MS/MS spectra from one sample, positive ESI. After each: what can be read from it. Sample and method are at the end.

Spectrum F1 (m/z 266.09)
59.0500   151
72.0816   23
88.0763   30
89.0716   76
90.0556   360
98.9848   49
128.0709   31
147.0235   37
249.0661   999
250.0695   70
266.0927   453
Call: By mass alone: 90.0556 C3H8NO2+, 89.0716 C3H9N2O+. Formula: undetermined. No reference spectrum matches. Retention time: 21.8 min.

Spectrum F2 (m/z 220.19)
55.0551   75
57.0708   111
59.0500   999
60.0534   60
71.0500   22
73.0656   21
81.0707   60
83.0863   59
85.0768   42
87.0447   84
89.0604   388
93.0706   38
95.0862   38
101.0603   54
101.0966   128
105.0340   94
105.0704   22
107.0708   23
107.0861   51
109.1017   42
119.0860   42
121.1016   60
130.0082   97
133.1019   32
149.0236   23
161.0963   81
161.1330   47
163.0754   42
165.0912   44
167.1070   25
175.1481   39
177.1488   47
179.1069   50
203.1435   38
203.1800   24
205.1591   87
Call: By mass alone: 101.0966 C6H13O+, 89.0604 C4H9O2+. Formula: undetermined. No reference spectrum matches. Retention time: 22.0 min.

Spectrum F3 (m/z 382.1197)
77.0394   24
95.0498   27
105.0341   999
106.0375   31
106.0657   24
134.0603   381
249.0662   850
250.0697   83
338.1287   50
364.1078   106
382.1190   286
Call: Formula: undetermined. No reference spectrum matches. Retention time: 22.0 min.

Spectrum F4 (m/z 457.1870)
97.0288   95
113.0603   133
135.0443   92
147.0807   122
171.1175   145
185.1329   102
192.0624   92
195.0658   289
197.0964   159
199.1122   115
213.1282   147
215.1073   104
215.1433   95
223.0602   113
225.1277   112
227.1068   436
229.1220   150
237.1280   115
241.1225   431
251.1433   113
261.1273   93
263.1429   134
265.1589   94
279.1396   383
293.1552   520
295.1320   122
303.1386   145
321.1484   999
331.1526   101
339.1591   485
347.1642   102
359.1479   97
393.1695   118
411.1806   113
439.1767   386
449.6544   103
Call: Probably not a sample metabolite as such: calcium adduct ion, CaC16H35NO11+. (p = 0.63). Retention time: 22.0 min.

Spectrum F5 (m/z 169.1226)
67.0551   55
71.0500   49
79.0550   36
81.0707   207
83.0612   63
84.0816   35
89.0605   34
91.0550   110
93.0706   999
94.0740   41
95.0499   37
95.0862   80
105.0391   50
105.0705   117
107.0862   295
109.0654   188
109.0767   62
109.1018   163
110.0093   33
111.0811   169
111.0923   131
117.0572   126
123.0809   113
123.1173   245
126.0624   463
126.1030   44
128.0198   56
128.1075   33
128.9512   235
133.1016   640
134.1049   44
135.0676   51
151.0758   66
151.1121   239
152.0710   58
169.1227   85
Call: By mass alone: 151.1121 C10H15O+, 123.1173 C9H15+, 123.0809 C8H11O+, 111.0923 C6H11N2+, 111.0811 C7H11O+, 109.1018 C8H13+, 109.0767 C6H9N2+, 109.0654 C7H9O+, 107.0862 C8H11+, 95.0862 C7H11+. Formula: undetermined. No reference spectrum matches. Retention time: 22.0 min.

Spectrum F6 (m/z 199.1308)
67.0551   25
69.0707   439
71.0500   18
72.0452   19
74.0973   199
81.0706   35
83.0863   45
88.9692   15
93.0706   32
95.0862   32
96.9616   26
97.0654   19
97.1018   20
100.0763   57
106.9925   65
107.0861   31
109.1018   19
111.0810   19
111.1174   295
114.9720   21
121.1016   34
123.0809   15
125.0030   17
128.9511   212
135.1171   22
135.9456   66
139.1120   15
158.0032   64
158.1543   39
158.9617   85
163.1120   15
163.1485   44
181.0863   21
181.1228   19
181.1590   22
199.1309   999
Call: Formula: undetermined. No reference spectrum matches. Retention time: 22.0 min.

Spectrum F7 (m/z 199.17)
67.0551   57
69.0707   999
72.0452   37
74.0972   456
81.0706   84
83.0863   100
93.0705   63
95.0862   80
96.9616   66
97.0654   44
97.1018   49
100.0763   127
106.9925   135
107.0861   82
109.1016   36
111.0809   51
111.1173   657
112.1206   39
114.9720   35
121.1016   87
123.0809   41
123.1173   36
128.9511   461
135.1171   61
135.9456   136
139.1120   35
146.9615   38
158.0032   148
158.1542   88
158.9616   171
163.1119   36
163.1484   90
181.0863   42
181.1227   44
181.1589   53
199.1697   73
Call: By mass alone: 158.1542 C9H20NO+, 111.1173 C8H15+, 111.0809 C7H11O+, 95.0862 C7H11+. Formula: undetermined. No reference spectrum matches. Retention time: 22.1 min.

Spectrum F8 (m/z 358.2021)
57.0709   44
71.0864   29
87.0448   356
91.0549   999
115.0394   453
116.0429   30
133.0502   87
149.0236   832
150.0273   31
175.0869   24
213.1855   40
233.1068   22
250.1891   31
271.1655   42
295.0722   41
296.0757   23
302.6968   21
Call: By mass alone: 133.0502 C5H9O4+, 115.0394 C5H7O3+. Formula: undetermined. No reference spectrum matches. Retention time: 22.1 min.

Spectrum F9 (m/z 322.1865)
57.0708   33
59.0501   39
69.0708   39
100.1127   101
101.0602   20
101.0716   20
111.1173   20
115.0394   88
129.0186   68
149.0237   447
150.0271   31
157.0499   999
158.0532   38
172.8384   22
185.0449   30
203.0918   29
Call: By mass alone: 115.0394 C5H7O3+, 100.1127 C6H14N+. Formula: undetermined. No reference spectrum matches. Retention time: 22.2 min.

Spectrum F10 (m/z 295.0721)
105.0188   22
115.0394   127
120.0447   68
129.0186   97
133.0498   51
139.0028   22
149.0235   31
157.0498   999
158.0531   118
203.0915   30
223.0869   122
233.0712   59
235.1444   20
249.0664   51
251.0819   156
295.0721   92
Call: By mass alone: 157.0498 C7H9O4+, 129.0186 C5H5O4+, 115.0394 C5H7O3+. Formula: undetermined. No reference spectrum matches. Retention time: 22.5 min.

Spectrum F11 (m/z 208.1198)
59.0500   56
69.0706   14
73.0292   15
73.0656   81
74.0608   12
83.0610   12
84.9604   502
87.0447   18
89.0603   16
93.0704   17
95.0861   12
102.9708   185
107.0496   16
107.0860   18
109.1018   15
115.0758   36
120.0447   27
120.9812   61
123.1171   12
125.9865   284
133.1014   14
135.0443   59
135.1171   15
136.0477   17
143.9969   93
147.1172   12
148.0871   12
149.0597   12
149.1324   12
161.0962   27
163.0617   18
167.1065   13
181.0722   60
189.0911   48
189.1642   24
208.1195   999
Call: By mass alone: 161.0962 C11H13O+, 115.0758 C6H11O2+. Formula: undetermined. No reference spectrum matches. Retention time: 22.5 min.

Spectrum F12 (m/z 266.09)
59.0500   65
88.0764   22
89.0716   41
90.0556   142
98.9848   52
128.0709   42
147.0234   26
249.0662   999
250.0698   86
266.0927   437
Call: By mass alone: 90.0556 C3H8NO2+. Formula: undetermined. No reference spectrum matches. Retention time: 22.5 min.

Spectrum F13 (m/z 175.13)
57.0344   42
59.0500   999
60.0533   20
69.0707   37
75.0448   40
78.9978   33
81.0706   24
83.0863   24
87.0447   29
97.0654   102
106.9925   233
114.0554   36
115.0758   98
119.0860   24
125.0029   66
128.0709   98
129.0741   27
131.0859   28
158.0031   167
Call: Formula: undetermined. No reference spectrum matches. Retention time: 22.5 min.

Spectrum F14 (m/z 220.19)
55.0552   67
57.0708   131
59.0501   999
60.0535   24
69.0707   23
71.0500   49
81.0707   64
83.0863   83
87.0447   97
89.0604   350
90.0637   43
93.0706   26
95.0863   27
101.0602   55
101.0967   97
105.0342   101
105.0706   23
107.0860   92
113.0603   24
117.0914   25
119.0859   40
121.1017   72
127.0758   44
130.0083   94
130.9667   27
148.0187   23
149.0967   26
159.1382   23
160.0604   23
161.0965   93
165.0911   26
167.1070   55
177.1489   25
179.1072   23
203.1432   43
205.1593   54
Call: By mass alone: 101.0967 C6H13O+. Formula: undetermined. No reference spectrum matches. Retention time: 22.6 min.

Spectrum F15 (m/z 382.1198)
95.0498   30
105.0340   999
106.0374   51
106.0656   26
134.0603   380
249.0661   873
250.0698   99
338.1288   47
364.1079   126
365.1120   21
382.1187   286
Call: Formula: undetermined. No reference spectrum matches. Retention time: 22.6 min.

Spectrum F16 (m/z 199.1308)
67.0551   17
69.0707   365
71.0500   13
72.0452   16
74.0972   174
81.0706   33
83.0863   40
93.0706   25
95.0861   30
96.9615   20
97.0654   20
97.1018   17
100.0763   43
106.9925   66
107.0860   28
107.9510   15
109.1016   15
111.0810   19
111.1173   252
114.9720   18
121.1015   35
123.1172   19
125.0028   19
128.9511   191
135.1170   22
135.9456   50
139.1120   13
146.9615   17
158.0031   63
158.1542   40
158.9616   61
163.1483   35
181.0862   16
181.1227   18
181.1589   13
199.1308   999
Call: Formula: undetermined. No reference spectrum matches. Retention time: 22.7 min.

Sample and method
Source: Aspergillus terreus
Mass spectrometer: Q Exactive
Title: FAC-MS A terreus
Keywords: FAC-MS
Accession: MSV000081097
